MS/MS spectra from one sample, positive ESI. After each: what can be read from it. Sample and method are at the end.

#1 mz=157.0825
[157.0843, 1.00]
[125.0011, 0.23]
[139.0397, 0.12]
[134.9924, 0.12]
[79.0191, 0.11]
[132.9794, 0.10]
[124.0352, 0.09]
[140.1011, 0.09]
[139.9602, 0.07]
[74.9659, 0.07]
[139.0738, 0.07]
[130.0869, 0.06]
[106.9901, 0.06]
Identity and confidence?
Tentative composition C6H14NaO3+. The call may need more than this one scan. It comes off at 37 s.

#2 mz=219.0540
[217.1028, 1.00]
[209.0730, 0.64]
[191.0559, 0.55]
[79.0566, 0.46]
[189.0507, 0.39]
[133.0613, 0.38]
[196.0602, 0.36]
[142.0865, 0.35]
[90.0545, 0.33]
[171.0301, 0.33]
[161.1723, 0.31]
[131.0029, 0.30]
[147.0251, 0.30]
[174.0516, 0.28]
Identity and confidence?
Fragments with one fitting formula: 142.0865 C7H12NO2+, 90.0545 C3H8NO2+. Formula: undetermined. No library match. It comes off at 63 s.

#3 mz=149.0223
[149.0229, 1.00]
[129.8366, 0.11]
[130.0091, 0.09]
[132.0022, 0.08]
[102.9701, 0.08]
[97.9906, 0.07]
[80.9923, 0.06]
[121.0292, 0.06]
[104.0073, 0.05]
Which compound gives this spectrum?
Tentative composition C8H5O3+. A better scan would help confirm this. It comes off at 117 s.

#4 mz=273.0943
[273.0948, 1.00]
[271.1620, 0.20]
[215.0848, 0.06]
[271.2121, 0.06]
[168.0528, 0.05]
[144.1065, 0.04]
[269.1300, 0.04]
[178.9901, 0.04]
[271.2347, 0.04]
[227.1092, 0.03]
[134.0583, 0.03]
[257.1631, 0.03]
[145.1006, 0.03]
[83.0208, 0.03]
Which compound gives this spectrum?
Fragments with one fitting formula: 145.1006 C11H13+. Formula: undetermined. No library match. It comes off at 130 s.

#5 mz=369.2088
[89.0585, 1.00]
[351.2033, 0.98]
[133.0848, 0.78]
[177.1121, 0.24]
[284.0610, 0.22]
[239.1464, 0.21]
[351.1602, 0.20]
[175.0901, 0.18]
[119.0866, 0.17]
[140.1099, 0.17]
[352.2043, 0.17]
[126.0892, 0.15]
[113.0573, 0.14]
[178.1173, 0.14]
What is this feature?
Fragments with one fitting formula: 89.0585 C4H9O2+. Formula: undetermined. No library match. It comes off at 161 s.

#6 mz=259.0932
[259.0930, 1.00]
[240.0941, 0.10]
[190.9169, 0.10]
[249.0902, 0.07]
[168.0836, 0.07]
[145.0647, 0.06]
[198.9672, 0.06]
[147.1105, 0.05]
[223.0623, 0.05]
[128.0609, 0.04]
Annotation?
Tentative composition C13H16NaO4+. Another ion of the same compound would help confirm this. It comes off at 218 s.

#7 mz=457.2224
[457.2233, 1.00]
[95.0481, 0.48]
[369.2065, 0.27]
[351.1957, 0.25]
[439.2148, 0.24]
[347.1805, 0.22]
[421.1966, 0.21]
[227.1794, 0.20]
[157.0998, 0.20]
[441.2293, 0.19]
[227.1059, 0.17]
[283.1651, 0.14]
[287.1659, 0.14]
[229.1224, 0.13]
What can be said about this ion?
Tentative composition C26H33O7+. It comes off at 232 s.

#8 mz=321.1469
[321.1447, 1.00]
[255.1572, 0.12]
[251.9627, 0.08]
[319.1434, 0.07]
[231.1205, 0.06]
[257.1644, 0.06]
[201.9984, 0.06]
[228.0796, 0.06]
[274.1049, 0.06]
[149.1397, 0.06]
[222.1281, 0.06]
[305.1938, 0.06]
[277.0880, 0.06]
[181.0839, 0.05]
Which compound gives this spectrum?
Formula: undetermined. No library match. It comes off at 272 s.

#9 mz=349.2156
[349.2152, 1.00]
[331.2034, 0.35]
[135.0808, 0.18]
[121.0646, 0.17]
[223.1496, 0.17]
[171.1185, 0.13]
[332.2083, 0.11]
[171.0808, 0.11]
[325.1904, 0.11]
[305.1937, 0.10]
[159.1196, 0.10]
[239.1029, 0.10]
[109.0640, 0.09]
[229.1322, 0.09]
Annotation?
Tentative composition C24H29O2+. It comes off at 277 s.

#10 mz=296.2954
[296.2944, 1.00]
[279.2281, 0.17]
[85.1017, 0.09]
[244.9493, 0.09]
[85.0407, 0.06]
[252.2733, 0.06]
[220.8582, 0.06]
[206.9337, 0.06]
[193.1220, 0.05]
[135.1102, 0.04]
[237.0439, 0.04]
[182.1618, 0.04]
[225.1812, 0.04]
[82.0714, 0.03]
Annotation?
Fragments with one fitting formula: 85.1017 C6H13+. Formula: undetermined. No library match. It comes off at 350 s.

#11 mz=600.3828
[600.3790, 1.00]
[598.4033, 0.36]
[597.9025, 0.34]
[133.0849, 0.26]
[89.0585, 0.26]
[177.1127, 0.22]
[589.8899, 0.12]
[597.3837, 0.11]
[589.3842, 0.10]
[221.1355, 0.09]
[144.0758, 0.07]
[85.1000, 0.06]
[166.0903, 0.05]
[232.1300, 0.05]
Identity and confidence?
Fragments with one fitting formula: 144.0758 C5H10N3O2+, 89.0585 C4H9O2+, 85.1000 C6H13+. Formula: undetermined. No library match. It comes off at 384 s.

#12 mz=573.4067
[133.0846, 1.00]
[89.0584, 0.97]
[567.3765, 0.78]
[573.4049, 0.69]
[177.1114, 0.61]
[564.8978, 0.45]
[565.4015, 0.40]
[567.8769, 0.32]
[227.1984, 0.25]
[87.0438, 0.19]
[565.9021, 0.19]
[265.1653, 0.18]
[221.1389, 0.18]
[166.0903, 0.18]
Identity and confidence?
Fragments with one fitting formula: 87.0438 C4H7O2+. Formula: undetermined. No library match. It comes off at 384 s.

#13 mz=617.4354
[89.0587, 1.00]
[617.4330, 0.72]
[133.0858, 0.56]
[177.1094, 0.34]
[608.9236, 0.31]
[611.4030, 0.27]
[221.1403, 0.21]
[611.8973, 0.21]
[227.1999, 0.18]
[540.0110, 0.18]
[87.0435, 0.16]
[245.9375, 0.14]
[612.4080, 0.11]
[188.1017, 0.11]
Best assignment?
Fragments with one fitting formula: 89.0587 C4H9O2+, 87.0435 C4H7O2+. Formula: undetermined. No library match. It comes off at 384 s.

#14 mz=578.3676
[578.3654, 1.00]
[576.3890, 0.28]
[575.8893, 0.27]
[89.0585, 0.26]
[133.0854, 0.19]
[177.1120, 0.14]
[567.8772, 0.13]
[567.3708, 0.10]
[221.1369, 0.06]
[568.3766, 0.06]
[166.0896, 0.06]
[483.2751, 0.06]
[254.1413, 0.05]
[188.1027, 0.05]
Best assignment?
Fragments with one fitting formula: 89.0585 C4H9O2+. Formula: undetermined. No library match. It comes off at 385 s.

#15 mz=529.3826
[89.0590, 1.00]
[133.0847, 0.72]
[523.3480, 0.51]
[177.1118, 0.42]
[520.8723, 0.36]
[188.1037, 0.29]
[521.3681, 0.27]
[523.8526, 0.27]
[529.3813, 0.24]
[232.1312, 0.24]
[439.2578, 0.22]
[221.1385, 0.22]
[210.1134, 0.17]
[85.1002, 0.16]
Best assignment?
Fragments with one fitting formula: 89.0590 C4H9O2+, 85.1002 C6H13+. Formula: undetermined. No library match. It comes off at 386 s.

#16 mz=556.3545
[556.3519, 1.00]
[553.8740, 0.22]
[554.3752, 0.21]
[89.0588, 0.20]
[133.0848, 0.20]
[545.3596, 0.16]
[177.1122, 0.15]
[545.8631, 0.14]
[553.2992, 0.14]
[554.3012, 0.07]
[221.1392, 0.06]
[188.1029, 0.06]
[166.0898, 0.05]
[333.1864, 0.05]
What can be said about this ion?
Fragments with one fitting formula: 89.0588 C4H9O2+. Formula: undetermined. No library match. It comes off at 386 s.

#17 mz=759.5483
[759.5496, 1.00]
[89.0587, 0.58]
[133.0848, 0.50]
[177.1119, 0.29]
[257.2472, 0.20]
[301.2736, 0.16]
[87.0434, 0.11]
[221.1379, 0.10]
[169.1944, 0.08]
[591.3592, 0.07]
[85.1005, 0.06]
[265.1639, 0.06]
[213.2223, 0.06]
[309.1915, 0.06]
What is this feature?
Tentatively CCCCCCCCCCCCOCCOCCOCCOCCOCCOCCOCCOCCOCCOCCOCCOCCOCCO or a related isomer (C38H78O14, [M+H]+). Class: Organooxygen compounds. Confidence 0.51. It comes off at 390 s.
Chance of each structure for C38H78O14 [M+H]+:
  0.38 CCCCCCCCCCCCOCCOCCOCCOCCOCCOCCOCCOCCOCCOCCOCCOCCOCCO
  0.62 not listed
Fragment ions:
  85.1005 C6H13+
  87.0434 C4H7O2+
  89.0587 C4H9O2+
  133.0848 C6H13O3+
  169.1944 C12H25+
  177.1119 C8H17O4+
  221.1379 C10H21O5+
  257.2472 C16H33O2+
  265.1639 C12H25O6+
  301.2736 C18H37O3+
  309.1915 C14H29O7+
  591.3592 C26H55O14+ loss of C12H24
  759.5496 C38H79O14+ (precursor)

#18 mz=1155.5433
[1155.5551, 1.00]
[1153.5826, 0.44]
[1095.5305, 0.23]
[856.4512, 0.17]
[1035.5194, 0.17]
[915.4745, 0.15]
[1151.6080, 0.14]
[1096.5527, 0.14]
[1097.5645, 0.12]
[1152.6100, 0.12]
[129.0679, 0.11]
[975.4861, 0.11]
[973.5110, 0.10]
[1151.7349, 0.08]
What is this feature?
Formula: undetermined. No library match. It comes off at 404 s.

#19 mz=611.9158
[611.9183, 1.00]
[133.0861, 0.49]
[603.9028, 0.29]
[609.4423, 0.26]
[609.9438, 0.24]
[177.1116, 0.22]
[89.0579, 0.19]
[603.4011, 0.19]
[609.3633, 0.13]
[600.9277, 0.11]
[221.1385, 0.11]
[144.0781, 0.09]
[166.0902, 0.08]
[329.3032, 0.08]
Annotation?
Fragments with one fitting formula: 133.0861 C6H13O3+. Formula: undetermined. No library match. It comes off at 419 s.

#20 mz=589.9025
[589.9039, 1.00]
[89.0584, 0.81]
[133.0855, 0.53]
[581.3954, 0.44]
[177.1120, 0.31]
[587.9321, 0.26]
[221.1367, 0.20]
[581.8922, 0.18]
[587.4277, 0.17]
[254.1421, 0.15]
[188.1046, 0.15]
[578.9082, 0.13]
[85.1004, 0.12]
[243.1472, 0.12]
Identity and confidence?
Fragments with one fitting formula: 85.1004 C6H13+. Formula: undetermined. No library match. It comes off at 420 s.

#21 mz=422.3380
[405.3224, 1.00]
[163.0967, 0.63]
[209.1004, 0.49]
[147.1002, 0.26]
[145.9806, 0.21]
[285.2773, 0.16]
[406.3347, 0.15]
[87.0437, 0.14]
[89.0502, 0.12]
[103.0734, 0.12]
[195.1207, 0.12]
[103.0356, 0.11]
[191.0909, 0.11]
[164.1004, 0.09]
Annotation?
Fragments with one fitting formula: 87.0437 C4H7O2+. Formula: undetermined. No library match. It comes off at 437 s.

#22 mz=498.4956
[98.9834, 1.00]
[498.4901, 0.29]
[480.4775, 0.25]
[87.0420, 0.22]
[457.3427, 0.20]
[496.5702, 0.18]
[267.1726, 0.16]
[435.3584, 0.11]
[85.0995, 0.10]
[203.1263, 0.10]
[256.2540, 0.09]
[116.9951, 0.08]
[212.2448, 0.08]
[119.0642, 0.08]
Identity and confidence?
Formula: undetermined. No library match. It comes off at 551 s.

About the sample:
Source: Homo sapiens
Acquired on: maXis
Study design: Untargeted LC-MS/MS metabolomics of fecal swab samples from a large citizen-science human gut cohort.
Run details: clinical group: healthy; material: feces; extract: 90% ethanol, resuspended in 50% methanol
Title: AmericanGut3K dataset
